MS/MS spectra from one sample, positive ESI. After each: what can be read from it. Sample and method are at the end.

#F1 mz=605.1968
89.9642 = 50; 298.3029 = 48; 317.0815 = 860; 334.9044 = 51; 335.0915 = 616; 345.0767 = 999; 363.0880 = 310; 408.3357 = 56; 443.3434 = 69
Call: Ranked ion formulas (unconfirmed): C32H33N2O8S+ (79% of fragment height). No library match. It comes off at 90 s.

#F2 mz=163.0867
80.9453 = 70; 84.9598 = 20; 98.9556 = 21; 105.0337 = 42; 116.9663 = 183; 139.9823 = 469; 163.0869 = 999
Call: Ion formula probably C9H11N2O+. This spectrum alone may not be enough to confirm it. It comes off at 84 s.

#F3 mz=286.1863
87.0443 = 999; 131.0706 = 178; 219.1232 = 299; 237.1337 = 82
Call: Ion C11H28NO7+, likely [M+NH4]+ of C11H24O7; structure open. It comes off at 81 s.
Peak formulas, by exact mass: 237.1337: C10H21O6+ (loss of CH7NO); 219.1232: C10H19O5+ (loss of CH9NO2); 131.0706: C6H11O3+; 87.0443: C4H7O2+
Possible structures for C11H24O7 [M+NH4]+ (probability): COC(O)COCCOCCOCCOCCO 15%; none of these 85%

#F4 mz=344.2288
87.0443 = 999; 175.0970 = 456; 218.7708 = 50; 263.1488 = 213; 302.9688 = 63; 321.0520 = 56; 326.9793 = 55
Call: [M+NH4]+ of C14H30O8; best candidate, uncertain: heptaethylene glycol, OCCOCCOCCOCCOCCOCCOCCO. It comes off at 81 s.
Peak formulas, by exact mass: 263.1488: C12H23O6+ (loss of C2H11NO2); 175.0970: C8H15O4+; 87.0443: C4H7O2+
Possible structures for C14H30O8 [M+NH4]+ (probability): heptaethylene glycol, OCCOCCOCCOCCOCCOCCOCCO 65%; none of these 35%

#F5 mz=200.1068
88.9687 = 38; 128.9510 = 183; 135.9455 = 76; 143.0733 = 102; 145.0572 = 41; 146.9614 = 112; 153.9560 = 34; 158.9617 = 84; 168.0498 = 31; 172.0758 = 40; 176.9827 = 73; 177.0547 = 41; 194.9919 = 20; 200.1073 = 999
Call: Ion formula probably C13H14NO+. This spectrum alone may not be enough to confirm it. It comes off at 91 s.

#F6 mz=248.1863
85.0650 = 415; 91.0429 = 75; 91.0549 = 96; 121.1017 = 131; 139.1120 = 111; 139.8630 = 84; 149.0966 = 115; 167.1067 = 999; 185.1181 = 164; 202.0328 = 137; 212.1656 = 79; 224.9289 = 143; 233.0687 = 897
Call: Ion formula probably C12H26NO4+. It comes off at 83 s.
Peak formulas, by exact mass: 212.1656: C12H22NO2+ (loss of 2 H2O); 185.1181: C10H17O3+ (loss of C2H9NO); 167.1067: C10H15O2+ (loss of C2H11NO2); 149.0966: C10H13O+ (loss of C2H13NO3); 139.1120: C9H15O+; 121.1017: C9H13+; 91.0549: C7H7+; 85.0650: C5H9O+

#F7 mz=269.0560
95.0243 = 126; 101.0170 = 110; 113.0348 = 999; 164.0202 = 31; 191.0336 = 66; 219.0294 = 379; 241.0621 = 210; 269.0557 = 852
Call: Neutral losses: CO to 241.0621. Fragments with one fitting formula: 113.0348 C4H5N2O2+, 95.0243 C4H3N2O+. Ranked ion formulas (unconfirmed): C9H12F3N2O2S+ (100% of fragment height). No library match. It comes off at 86 s.

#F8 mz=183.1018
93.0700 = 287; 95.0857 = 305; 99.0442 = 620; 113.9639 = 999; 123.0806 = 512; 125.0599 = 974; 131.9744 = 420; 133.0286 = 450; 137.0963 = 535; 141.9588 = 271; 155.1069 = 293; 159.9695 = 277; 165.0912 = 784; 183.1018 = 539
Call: Ion C10H15O3+, likely [M+H]+ of C10H14O3; structure open. It comes off at 89 s.
Peak formulas, by exact mass: 183.1018: C10H15O3+ precursor; 165.0912: C10H13O2+ (loss of H2O); 155.1069: C9H15O2+ (loss of CO); 137.0963: C9H13O+ (loss of CH2O2); 125.0599: C7H9O2+ (loss of C3H6O); 123.0806: C8H11O+ (loss of C2H4O2); 99.0442: C5H7O2+ (loss of C5H8O); 95.0857: C7H11+ (loss of C3H4O3); 93.0700: C7H9+ (loss of C3H6O3)

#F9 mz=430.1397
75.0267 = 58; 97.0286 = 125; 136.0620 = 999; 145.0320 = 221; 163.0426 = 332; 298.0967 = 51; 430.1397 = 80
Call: Ion C16H24N5O7S+, likely [M+H]+ of C16H23N5O7S; structure open. It comes off at 91 s.
Peak formulas, by exact mass: 430.1397: C16H24N5O7S+ precursor; 298.0967: C11H16N5O3S+; 163.0426: C6H11O3S+; 145.0320: C6H9O2S+; 136.0620: C5H6N5+; 97.0286: C5H5O2+; 75.0267: C3H7S+
Possible structures for C16H23N5O7S [M+H]+ (probability): CSCC1OC(n2cnc3c(NC4OC(CO)C(O)C4O)ncnc32)C(O)C1O (in silico) 20%; none of these 80%

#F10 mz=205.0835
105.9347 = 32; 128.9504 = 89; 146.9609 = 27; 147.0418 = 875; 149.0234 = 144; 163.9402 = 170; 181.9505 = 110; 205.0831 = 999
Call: Ion formula probably C10H14NaO3+. It comes off at 80 s.
Peak formulas, by exact mass: 205.0831: C10H14NaO3+ precursor; 147.0418: C7H8NaO2+ (loss of C3H6O)

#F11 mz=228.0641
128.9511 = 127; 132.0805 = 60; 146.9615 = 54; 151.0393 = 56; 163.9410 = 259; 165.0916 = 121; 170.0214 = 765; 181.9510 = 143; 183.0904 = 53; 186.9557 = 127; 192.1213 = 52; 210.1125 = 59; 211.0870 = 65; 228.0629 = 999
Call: Ion formula probably C11H11NNaO3+. Another ion of the same compound would help confirm this. It comes off at 96 s.

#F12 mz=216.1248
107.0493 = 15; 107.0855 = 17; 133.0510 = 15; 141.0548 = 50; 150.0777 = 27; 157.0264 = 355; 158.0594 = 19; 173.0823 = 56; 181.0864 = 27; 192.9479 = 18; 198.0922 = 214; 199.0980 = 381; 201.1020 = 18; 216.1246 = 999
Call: [M+H]+ of C11H13N5; a weak lead is indanidine, Cn1cc2c(NC3=NCCN3)cccc2n1 or something close to it. It comes off at 95 s.

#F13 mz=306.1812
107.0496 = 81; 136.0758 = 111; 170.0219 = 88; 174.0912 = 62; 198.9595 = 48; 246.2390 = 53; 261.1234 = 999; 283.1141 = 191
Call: Ion formula probably C16H24N3O3+. It comes off at 91 s.
Peak formulas, by exact mass: 261.1234: C14H17N2O3+ (loss of C2H7N); 174.0912: C11H12NO+; 136.0758: C8H10NO+; 107.0496: C7H7O+

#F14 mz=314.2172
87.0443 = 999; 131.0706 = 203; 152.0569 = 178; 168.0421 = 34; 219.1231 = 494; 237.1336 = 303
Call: Fragments with one fitting formula: 87.0443 C4H7O2+. No confident formula. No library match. It comes off at 80 s.

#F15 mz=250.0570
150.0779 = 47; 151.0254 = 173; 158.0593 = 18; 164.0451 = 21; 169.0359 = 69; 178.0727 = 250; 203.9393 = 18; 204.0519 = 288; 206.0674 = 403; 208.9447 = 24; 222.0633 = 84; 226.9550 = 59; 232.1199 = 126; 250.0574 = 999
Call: Ion C9H8N5O4+, likely [M+H]+ of C9H7N5O4; structure open. It comes off at 93 s.
Peak formulas, by exact mass: 250.0574: C9H8N5O4+ precursor; 222.0633: C8H8N5O3+ (loss of CO); 206.0674: C8H8N5O2+ (loss of CO2); 204.0519: C8H6N5O2+ (loss of CH2O2); 178.0727: C7H8N5O+ (loss of C2O3); 169.0359: C5H5N4O3+ (loss of C4H3NO); 164.0451: C7H6N3O2+ (loss of C2H2N2O2); 151.0254: C5H3N4O2+ (loss of C4H5NO2); 150.0779: C6H8N5+ (loss of C3O4)
Possible structures for C9H7N5O4 [M+H]+ (probability): Nc1nc2ncc(C(=O)CC(=O)O)nc2c(=O)[nH]1 (in silico) 9%; 1-(2-amino-3-hydroxy-4-oxopteridin-6-yl)propane-1,2-dione, CC(=O)C(=O)c1cnc2nc(N)n(O)c(=O)c2n1 4%; none of these 87%

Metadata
Source: Amycolatopsis
Instrument: Q-Exactive
Study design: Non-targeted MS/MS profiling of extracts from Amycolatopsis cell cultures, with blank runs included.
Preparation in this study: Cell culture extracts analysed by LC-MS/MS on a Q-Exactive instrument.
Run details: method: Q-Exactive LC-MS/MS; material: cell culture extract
Data set: Amycolatopsis Extracts
